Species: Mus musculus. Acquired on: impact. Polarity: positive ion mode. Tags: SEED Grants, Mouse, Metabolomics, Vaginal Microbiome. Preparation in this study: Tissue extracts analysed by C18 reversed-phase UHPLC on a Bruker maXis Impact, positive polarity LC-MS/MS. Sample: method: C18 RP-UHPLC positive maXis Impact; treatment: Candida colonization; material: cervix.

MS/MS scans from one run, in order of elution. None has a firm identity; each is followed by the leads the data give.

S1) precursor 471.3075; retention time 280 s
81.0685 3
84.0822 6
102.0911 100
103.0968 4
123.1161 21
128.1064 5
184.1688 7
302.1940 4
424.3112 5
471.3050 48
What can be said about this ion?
C24H43N2O7+; most likely C24H42N2O7 as [M+H]+. No structure assigned.

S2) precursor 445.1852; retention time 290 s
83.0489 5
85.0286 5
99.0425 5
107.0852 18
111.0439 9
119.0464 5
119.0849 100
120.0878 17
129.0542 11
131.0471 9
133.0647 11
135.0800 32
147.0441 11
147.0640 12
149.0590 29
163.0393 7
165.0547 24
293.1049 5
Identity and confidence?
C24H29O8+; most likely C24H28O8 as [M+H]+. No structure assigned.

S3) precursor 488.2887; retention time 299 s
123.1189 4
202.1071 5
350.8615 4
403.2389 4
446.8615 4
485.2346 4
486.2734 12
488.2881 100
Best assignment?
Best ion formula, uncertain: C28H39N3NaO3+. This scan alone may not settle the call.

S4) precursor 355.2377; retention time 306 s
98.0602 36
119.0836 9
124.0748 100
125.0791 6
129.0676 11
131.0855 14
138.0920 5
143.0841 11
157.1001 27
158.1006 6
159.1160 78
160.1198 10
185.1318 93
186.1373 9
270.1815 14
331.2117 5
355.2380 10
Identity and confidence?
Best ion formula, uncertain: C22H31N2O2+.

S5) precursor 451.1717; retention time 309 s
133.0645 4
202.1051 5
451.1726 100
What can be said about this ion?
Composition C24H28NaO7+; not identified further. This ion alone may not settle the call.

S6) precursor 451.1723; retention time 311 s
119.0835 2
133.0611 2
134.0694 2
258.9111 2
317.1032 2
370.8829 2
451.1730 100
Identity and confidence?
Composition C24H28NaO7+; not identified further. This ion alone may not settle the call.

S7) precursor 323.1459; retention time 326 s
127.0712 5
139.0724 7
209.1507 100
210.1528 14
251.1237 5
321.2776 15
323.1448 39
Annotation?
Best ion formula, uncertain: C15H24NaO6+. This scan alone may not settle the call.

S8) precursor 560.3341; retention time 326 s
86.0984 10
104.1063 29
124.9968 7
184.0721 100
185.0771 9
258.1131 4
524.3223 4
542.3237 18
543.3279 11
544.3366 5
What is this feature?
Probably LPC 20:4;O, C28H50NO8P, as [M+H]+.

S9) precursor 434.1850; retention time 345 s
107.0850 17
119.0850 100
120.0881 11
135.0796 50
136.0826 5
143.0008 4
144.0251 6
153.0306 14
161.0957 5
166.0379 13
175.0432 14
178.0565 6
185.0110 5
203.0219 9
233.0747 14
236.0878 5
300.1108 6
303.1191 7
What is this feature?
Low-mass fragments fit 119.0850 C9H11+, 107.0850 C8H11+.

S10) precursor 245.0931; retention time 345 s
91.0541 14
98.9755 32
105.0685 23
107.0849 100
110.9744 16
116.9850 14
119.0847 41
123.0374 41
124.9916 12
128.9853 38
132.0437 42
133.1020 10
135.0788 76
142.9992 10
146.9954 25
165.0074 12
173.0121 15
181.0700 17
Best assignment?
Low-mass fragments fit 119.0847 C9H11+, 107.0849 C8H11+, 91.0541 C7H7+.

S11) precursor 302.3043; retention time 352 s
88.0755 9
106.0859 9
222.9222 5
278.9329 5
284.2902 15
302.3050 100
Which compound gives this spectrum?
C18H40NO2+; most likely C18H39NO2 as [M+H]+. No structure assigned.

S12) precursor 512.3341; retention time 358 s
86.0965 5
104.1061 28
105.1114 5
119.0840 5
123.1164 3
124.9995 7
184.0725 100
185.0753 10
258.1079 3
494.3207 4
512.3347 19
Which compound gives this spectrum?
Tentatively the lipid LPC 16:0;O (C24H50NO8P, [M+H]+).

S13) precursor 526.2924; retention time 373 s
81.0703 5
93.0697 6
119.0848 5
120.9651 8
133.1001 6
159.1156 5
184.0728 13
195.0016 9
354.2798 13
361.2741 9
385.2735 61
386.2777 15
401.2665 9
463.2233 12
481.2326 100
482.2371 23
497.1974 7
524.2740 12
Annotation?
Composition C27H45NO7P+; not identified further. Likely class: Glycerophospholipids. This scan alone may not settle the call.

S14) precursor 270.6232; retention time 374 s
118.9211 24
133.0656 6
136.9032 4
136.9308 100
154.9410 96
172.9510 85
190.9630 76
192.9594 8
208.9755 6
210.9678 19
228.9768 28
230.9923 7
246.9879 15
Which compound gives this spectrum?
Likely inorganic or metal-containing ion.

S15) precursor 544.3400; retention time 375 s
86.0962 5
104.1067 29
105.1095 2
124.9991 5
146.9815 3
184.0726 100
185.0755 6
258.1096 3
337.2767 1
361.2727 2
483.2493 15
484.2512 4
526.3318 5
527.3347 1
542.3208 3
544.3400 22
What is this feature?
Probably LPC 20:4, C28H50NO7P, as [M+H]+.

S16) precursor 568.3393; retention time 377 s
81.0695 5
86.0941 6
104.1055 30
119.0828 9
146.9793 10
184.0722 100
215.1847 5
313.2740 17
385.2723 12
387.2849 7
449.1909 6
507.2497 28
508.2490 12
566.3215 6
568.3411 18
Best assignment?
Probably LPC 22:6, C30H50NO7P, as [M+H]+.

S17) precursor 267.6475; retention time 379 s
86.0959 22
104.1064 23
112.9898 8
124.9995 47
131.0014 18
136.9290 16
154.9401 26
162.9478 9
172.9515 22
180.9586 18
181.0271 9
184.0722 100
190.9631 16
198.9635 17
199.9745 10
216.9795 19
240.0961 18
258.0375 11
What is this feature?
Likely inorganic or metal-containing ion. This scan alone may not settle the call.

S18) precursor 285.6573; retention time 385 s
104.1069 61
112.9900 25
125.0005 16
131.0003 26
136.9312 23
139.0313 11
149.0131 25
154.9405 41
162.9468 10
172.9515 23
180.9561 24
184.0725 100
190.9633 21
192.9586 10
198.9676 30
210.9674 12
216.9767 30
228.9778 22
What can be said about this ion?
Likely inorganic or metal-containing ion. This scan alone may not settle the call.

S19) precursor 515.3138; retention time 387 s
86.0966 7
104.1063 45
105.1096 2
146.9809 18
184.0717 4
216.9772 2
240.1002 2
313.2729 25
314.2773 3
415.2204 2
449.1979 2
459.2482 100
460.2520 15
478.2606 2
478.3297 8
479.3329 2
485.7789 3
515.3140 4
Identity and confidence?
Precursor loses C4H8 to 459.2482. Low-mass fragments fit 104.1063 C5H14NO+, 86.0966 C5H12N+. Often a marker: 104.1063 (choline); isomers are possible.

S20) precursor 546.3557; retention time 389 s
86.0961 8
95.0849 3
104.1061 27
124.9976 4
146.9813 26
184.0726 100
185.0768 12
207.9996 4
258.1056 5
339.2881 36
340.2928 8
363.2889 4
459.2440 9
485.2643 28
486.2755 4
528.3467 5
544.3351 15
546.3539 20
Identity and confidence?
C28H53NO7P+; most likely C28H52NO7P as [M+H]+. No structure assigned. Likely class: Glycerophospholipids.

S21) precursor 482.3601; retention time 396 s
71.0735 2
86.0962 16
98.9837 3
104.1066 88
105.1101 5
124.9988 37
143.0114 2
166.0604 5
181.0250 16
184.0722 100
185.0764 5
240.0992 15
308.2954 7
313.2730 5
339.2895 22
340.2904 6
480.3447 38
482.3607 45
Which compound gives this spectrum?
Probably LPC O-16:0, C24H52NO6P, as [M+H]+.

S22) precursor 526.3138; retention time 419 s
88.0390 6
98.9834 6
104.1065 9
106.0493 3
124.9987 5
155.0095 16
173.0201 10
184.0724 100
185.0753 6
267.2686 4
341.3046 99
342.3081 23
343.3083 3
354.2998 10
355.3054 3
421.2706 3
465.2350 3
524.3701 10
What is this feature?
Tentatively the lipid LPS 18:0 (C24H48NO9P, [M+H]+).

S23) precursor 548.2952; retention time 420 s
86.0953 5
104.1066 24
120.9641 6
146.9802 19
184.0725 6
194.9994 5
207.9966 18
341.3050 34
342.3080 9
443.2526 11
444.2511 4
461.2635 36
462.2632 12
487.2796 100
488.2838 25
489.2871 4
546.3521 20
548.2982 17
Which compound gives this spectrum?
Tentatively the lipid LPS 18:0 (C24H48NO9P, [M+Na]+).

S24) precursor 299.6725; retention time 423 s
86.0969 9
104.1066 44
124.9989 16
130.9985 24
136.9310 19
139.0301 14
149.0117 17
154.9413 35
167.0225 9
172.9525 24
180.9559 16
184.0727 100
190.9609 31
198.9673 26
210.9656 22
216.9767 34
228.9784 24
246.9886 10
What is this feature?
Low-mass fragments fit 86.0969 C5H12N+.

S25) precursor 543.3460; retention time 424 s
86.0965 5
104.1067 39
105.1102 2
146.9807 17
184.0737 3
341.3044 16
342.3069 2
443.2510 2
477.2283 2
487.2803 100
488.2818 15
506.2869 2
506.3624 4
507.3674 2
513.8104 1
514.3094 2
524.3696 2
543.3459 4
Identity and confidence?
Precursor loses C4H8 to 487.2803. Low-mass fragments fit 104.1067 C5H14NO+, 86.0965 C5H12N+. Often a marker: 104.1067 (choline); isomers are possible.
